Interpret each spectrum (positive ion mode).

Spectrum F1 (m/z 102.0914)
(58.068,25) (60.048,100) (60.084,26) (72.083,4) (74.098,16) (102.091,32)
Tentative composition C5H12NO+. tR 18.0 min.

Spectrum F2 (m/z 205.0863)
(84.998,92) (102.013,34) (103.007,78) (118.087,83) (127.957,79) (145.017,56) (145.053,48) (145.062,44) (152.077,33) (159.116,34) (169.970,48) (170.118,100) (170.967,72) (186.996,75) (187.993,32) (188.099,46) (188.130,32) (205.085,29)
Tentative composition C12H13O3+. This spectrum alone may not be enough to confirm it. Some main peaks are unassigned, so the spectrum may be mixed. tR 18.1 min.

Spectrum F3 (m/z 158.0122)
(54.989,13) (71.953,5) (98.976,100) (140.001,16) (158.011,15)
Likely inorganic or metal-containing ion. tR 18.2 min.

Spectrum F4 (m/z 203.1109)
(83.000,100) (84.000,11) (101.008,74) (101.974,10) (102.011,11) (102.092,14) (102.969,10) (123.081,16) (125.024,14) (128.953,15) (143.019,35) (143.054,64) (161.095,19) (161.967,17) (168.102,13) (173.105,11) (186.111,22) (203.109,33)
No formula scored well. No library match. tR 18.2 min.

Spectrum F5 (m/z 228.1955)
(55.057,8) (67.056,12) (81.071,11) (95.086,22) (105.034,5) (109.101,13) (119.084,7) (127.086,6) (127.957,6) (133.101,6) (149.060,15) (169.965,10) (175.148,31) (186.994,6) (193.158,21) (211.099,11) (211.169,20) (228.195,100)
Neutral losses: NH3 to 211.169, H2O + NH3 to 193.158. By mass alone: 109.101 C8H13+, 95.086 C7H11+. Ranked ion formulas (unconfirmed): C13H26NO2+, score 0.48. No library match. tR 18.2 min.

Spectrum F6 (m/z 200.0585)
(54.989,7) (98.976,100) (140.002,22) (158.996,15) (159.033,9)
Probably not a sample metabolite as such: calcium adduct ion, CaC7H14NO3+. tR 18.3 min.

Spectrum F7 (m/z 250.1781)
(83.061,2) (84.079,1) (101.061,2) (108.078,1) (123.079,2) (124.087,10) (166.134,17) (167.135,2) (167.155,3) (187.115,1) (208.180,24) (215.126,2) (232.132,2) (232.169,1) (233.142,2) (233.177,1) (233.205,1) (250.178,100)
[M+Na]+ of C13H25NO2; a weak lead is 13-aminotridec-8-enoic acid, NCCCCC=CCCCCCCC(=O)O or something close to it. This ion alone may not settle the call. tR 18.3 min.
Peak assignments: m/z 101.061 C5H9O2+ | m/z 108.078 C5H11NNa+ | m/z 123.079 C6H12NaO+ | m/z 250.178 C13H25NNaO2+ precursor

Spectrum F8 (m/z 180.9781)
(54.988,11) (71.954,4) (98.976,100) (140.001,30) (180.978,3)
Likely inorganic or metal-containing ion. tR 18.4 min.

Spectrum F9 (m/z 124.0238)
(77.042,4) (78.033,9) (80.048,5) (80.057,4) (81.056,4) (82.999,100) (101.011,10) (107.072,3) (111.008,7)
No formula scored well. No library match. tR 18.4 min.

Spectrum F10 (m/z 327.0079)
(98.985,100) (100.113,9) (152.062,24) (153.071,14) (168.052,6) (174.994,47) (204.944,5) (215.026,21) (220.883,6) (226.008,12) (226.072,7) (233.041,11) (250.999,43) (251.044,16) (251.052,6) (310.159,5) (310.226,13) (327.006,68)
Ion formula C9H19Cl3O4P+; adduct and structure open. This scan alone may not settle the call. tR 18.4 min.

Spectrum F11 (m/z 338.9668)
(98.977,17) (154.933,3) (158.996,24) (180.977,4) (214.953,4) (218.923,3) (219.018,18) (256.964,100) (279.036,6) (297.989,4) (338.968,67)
Likely inorganic or metal-containing ion. tR 18.5 min.

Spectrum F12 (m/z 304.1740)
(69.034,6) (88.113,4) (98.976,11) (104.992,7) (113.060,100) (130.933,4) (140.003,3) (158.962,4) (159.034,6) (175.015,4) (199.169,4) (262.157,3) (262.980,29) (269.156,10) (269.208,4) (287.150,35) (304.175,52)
[M+NH4]+ of C14H22O6; a weak lead is C=C(C)C(=O)OCCOCCOCCOC(=O)C(=C)C or something close to it. tR 19.1 min.
Peak assignments: m/z 69.034 C4H5O+ | m/z 113.060 C6H9O2+ | m/z 199.169 C12H23O2+ | m/z 287.150 C14H23O6+ loss of NH3 | m/z 304.175 C14H26NO6+ precursor
Candidates for C14H22O6 [M+NH4]+, with the chance of each: C=C(C)C(=O)OCCOCCOCCOC(=O)C(=C)C: 0.42 | other: 0.58

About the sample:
Run details: run type: standard; material: lipid standards; method: positive mode
Title: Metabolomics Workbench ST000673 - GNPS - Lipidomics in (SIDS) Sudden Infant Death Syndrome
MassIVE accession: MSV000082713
